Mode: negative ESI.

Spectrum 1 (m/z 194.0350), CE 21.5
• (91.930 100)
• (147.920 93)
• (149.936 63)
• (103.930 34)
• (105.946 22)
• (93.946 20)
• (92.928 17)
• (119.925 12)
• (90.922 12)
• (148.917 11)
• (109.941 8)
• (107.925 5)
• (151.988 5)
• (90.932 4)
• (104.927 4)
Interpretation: Reads as inorganic or metal-containing ion. Estimated probability 0.80. The spectrum may be mixed. RT 446 s.

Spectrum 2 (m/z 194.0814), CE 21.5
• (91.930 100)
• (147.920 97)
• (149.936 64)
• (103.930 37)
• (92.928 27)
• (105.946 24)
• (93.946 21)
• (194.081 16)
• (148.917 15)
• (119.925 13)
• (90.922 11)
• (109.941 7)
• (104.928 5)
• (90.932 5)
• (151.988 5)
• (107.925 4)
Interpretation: Reads as inorganic or metal-containing ion. Estimated probability 0.80. The spectrum may be mixed. RT 446 s.

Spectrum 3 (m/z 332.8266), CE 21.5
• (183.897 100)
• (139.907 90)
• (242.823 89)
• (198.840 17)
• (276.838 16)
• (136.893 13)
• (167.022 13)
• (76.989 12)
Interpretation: Reads as inorganic or metal-containing ion. Estimated probability 0.80. RT 446 s.

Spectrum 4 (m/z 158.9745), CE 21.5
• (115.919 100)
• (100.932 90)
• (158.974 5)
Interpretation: Reads as inorganic or metal-containing ion. Estimated probability 0.80. RT 446 s.

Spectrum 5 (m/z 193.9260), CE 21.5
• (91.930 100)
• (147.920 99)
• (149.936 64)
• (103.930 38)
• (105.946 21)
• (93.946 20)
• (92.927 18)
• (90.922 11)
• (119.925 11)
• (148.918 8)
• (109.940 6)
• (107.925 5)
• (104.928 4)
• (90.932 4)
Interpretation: Reads as inorganic or metal-containing ion. Estimated probability 0.80. RT 447 s.

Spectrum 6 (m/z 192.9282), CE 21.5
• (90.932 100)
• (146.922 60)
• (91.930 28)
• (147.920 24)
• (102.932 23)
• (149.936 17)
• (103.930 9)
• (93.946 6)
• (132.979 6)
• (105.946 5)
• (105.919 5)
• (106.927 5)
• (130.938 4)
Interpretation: Reads as inorganic or metal-containing ion. Estimated probability 0.80. RT 447 s.

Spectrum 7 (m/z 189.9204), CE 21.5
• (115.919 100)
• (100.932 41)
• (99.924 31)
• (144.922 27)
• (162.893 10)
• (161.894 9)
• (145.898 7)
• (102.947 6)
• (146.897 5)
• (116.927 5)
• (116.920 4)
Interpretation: Reads as inorganic or metal-containing ion. Estimated probability 0.80. RT 447 s.

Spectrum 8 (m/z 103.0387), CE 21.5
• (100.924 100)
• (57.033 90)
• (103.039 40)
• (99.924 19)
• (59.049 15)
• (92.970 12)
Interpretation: Neutral losses: CH2O2 to 57.033. No confident formula. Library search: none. The spectrum may be mixed. RT 447 s.

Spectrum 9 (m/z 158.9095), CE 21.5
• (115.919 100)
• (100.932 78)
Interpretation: Reads as inorganic or metal-containing ion. Estimated probability 0.80. The spectrum may be mixed. RT 447 s.

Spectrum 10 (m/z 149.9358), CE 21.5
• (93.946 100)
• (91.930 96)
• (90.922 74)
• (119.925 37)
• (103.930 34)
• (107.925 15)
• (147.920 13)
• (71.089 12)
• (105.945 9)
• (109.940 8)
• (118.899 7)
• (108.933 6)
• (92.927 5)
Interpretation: Reads as inorganic or metal-containing ion. Estimated probability 0.80. RT 448 s.

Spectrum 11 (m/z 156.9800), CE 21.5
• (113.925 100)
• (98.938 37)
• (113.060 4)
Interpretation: Reads as inorganic or metal-containing ion. Estimated probability 0.80. RT 448 s.

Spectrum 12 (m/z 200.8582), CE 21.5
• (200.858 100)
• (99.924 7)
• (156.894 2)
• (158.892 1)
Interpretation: Reads as inorganic or metal-containing ion. Estimated probability 0.80. RT 448 s.

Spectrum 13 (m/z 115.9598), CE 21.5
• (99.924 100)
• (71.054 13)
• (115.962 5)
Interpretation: Reads as inorganic or metal-containing ion. A better scan would help confirm this. Estimated probability 0.78. The spectrum may be mixed. RT 449 s.

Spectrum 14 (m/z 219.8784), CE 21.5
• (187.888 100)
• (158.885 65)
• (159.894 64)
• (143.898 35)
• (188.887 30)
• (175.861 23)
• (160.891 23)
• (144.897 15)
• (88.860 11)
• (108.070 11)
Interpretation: Reads as inorganic or metal-containing ion. Estimated probability 0.80. RT 449 s.

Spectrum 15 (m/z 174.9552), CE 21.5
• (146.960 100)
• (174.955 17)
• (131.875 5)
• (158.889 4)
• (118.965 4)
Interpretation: Reads as inorganic or metal-containing ion. Estimated probability 0.80. RT 449 s.

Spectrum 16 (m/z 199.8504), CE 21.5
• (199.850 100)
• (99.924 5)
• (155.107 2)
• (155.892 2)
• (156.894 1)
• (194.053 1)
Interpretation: Reads as inorganic or metal-containing ion. Estimated probability 0.80. RT 450 s.

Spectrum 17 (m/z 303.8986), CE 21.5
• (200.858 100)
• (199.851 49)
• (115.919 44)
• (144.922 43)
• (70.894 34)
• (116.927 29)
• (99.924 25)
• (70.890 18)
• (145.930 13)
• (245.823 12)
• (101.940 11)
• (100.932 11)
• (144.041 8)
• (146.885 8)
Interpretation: Reads as inorganic or metal-containing ion. Estimated probability 0.80. RT 450 s.

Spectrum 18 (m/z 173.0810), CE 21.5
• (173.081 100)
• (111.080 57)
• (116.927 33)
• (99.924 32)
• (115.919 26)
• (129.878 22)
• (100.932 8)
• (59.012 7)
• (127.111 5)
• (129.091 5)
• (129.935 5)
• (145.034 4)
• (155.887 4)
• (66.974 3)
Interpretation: Reads as inorganic or metal-containing ion. A better scan would help confirm this. Estimated probability 0.78. RT 450 s.

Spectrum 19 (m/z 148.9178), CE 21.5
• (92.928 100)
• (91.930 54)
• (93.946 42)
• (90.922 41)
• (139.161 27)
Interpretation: Reads as inorganic or metal-containing ion. Estimated probability 0.80. RT 450 s.

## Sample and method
Sample origin: Solanum lycopersicum
Acquired on: Thermo Q Exactive Plus Orbitrap
Study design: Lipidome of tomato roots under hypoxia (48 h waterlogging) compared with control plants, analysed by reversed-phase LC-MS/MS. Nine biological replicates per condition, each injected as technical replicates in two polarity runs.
Sample: material: roots; strain: Moneymaker; method: C30 reversed phase, negative mode; treatment: hypoxia (48 h waterlogging); extract: isopropanol/chloroform/methanol lipid extraction
Dataset: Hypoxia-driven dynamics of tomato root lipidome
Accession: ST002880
